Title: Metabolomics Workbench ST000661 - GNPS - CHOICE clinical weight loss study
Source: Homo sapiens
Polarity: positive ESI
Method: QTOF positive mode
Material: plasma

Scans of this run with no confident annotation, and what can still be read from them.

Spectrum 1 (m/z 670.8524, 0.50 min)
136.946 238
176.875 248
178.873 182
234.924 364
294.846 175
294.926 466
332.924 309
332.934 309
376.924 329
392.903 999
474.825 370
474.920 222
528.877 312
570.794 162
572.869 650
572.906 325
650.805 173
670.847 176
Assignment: Likely inorganic or metal-containing ion.

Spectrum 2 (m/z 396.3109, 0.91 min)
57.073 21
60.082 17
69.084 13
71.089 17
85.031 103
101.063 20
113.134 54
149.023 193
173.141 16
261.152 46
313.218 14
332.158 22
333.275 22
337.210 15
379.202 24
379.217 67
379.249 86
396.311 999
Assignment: Tentative composition C23H42NO4+.

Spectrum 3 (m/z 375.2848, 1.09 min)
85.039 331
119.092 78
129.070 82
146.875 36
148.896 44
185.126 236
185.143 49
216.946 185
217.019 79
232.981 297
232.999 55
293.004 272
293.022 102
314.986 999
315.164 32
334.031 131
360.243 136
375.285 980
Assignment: Fragments with one fitting formula: 129.070 C10H9+, 85.039 C3H5N2O+.

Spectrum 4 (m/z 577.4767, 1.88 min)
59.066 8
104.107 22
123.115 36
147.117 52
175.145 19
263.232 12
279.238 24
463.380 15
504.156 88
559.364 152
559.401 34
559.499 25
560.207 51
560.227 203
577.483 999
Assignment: Fragments with one fitting formula: 147.117 C11H15+, 104.107 C5H14NO+.

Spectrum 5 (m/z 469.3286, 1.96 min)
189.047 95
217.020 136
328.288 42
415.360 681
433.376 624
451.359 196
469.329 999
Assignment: Tentative composition C28H46NaO4+. This ion alone may not settle the call. Some main peaks are unassigned, so the spectrum may be mixed.

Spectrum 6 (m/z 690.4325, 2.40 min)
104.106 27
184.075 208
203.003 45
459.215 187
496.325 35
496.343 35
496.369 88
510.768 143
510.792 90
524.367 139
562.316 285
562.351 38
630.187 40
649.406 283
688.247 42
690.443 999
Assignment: Candidate ion formulas, none certain: C35H65NO10P+, score 0.34.

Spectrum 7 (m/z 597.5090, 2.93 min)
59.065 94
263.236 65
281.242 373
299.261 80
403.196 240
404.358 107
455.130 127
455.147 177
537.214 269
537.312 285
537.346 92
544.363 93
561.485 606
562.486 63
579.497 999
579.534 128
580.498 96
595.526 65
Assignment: Peaks explained: 579.497 C36H67O5+, 561.485 C36H65O4+, 263.236 C18H31O+. Tentative composition C36H69O6+.

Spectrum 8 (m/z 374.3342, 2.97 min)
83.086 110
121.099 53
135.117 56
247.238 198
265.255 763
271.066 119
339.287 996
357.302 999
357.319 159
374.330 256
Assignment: Fragments with one fitting formula: 135.117 C10H15+, 83.086 C6H11+.

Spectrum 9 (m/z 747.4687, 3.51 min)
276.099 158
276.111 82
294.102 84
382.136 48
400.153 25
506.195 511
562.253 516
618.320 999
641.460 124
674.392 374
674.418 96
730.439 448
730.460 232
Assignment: Candidate ion formulas, none certain: C43H63N4O7+, score 0.21.

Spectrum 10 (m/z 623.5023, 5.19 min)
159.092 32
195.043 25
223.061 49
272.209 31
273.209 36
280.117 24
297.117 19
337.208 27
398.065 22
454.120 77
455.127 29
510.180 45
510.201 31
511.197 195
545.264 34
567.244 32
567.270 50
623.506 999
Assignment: Fragments with one fitting formula: 159.092 C10H11N2+. Often a marker: 159.092 (tryptophan immonium); isomers are possible.

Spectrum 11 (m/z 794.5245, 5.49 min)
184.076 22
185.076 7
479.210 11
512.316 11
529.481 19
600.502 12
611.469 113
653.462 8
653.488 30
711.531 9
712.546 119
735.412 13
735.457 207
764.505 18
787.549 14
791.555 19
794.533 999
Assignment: Fragment formulas: 735.457 C39H69NaO9P+, 529.481 C32H65O5+, 512.316 C27H47NO6P+, 184.076 C12H10NO+. C42H78NNaO9P+; most likely C42H78NO9P as [M+Na]+. No structure assigned. Likely class: Glycerophospholipids.

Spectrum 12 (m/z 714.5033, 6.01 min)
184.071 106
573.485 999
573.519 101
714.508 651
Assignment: Mass differences fit C2H8NO4P to 573.485. Tentative composition C39H73NO8P+.

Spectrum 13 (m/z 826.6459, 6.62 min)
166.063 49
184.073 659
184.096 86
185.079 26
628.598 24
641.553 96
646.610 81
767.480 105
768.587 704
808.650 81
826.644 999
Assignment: Tentative composition C47H90N2O7P+. What was isolated is the M+1 isotope of that ion.

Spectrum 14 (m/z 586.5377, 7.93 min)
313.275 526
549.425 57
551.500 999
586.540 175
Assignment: Mass differences fit H2O + NH3 to 551.500. Tentative composition C35H72NO5+.

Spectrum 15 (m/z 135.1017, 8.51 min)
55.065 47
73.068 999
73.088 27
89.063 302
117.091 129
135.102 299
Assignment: Mass differences fit H2O to 117.091. Fragments with one fitting formula: 117.091 C6H13O2+.

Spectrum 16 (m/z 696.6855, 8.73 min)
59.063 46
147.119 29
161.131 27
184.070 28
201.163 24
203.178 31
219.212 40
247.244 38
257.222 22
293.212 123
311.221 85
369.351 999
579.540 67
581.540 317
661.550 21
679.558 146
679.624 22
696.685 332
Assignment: Candidate ion formulas, none certain: C44H90NO4+, score 0.79. Assuming C44H90NO4+: assigned ions: 369.351 C27H45+, 219.212 C16H27+.

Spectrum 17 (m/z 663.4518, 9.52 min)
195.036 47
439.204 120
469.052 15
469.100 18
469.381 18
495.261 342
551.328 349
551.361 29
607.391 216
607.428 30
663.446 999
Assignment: Mass differences fit C4H8 to 607.391. Candidate ion formulas, none certain: C35H69O7P2+, score 0.21.

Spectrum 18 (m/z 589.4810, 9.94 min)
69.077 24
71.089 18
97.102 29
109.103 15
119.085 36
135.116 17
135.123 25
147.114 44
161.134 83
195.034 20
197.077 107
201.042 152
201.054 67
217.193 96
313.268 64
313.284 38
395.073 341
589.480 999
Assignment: Fragments with one fitting formula: 119.085 C9H11+, 97.102 C7H13+.

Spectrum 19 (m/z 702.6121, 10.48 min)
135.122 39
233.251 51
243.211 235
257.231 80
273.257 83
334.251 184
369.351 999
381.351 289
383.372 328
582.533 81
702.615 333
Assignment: [M+NH4]+ of C48H76O2; a weak lead is SE 28:1/20:5, CCC=CCC=CCC=CCC=CCC=CCCCC(=O)OC1CCC2(C)C(=CCC3C2CCC2(C)C(C(C)CCC(C)C(C)C)CCC32)C1 or something close to it. Likely class: Steroids and steroid derivatives.
Candidates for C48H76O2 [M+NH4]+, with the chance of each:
  SE 28:1/20:5, CCC=CCC=CCC=CCC=CCC=CCCCC(=O)OC1CCC2(C)C(=CCC3C2CCC2(C)C(C(C)CCC(C)C(C)C)CCC32)C1 (0.51)
  other (0.49)

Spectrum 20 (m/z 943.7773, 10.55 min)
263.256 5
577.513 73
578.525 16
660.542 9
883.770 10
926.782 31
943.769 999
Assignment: Tentative composition C60H104NaO6+. This ion alone may not settle the call.

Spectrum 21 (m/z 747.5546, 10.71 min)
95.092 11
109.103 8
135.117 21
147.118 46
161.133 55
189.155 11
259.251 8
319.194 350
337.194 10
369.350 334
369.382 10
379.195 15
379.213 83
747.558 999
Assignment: Fragments with one fitting formula: 161.133 C12H17+, 147.118 C11H15+, 135.117 C10H15+.

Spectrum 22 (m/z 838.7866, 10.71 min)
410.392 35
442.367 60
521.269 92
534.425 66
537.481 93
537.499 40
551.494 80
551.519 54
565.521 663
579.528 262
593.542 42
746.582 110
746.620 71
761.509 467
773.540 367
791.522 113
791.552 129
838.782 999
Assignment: Fragments: 565.521 C36H69O4+, 442.367 C29H48NO2+. Tentative composition C52H104NO6+.

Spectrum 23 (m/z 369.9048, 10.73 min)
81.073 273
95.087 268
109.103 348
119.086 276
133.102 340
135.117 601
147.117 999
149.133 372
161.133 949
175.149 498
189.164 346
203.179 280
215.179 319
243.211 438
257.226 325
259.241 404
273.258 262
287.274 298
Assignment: Fragments with one fitting formula: 161.133 C12H17+, 147.117 C11H15+, 135.117 C10H15+.

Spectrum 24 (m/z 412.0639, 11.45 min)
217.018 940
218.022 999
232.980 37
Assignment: Candidate ion formulas, none certain: C15H19KNO10+, score 0.12.

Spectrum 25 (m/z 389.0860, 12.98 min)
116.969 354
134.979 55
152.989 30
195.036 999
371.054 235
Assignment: C18H15F2N4O2S+; most likely C18H14F2N4O2S as [M+H]+. No structure assigned.
Candidates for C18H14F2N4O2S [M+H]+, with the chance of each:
  CCOc1ccc2nc(NC(=O)c3ccc4nc(C(F)F)[nH]c4c3)sc2c1 (0.43)
  other (0.57)

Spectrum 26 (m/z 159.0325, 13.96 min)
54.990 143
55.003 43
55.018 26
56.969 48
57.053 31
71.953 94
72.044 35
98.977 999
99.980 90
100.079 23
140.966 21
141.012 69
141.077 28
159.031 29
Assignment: Likely inorganic or metal-containing ion.
